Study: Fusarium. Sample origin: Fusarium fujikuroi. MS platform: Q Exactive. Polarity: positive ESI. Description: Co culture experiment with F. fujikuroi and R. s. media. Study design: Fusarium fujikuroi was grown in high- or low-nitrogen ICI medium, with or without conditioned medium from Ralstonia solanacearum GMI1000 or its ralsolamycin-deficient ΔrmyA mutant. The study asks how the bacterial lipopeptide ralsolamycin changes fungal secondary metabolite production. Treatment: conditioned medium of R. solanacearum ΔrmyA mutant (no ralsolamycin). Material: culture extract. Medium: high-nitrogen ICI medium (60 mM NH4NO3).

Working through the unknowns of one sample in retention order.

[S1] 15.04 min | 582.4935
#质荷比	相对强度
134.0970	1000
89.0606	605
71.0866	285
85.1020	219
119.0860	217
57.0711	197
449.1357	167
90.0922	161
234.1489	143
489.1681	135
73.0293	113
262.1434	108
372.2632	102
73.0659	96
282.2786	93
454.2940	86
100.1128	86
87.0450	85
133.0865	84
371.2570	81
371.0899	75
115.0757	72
Tentative composition C31H68NO8+.
Peak assignments: 57.0711: C4H9+ | 71.0866: C5H11+ | 73.0293: C3H5O2+ | 73.0659: C4H9O+ | 85.1020: C6H13+ | 87.0450: C4H7O2+ | 115.0757: C6H11O2+ | 119.0860: C9H11+ | 234.1489: C14H20NO2+ | 282.2786: C18H36NO+

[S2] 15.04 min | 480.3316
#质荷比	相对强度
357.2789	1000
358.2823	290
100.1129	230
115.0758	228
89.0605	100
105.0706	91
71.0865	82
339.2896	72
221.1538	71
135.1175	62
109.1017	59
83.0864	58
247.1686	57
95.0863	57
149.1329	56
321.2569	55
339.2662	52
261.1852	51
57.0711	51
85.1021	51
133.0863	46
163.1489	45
Tentative composition C27H46NO6+.
Peak assignments: 57.0711: C4H9+ | 71.0865: C5H11+ | 83.0864: C6H11+ | 85.1021: C6H13+ | 95.0863: C7H11+ | 105.0706: C8H9+ | 109.1017: C8H13+ | 115.0758: C6H11O2+ | 135.1175: C10H15+ | 149.1329: C11H17+ | 163.1489: C12H19+ | 221.1538: C14H21O2+ | 261.1852: C17H25O2+ | 321.2569: C24H33+ | 339.2896: C21H39O3+ | 357.2789: C24H37O2+

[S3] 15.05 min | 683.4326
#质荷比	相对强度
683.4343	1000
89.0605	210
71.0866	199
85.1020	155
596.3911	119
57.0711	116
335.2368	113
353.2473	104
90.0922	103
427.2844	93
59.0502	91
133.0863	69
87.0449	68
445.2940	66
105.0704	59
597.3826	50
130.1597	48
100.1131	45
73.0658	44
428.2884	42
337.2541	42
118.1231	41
[M+Na]+ of C35H64O11; a weak lead is CC(C)CCCCCCc1ccc(OCCOCCOCCOCCOCCOCCOCCOCCOCCOCCO)cc1 or something close to it. This ion alone may not settle the call.
Peak assignments: 57.0711: C4H9+ | 59.0502: C3H7O+ | 71.0866: C5H11+ | 73.0658: C4H9O+ | 85.1020: C6H13+ | 87.0449: C4H7O2+ | 89.0605: C4H9O2+ | 105.0704: C8H9+ | 133.0863: C6H13O3+ | 337.2541: C24H33O+ | 445.2940: C25H42NaO5+ | 683.4343: precursor
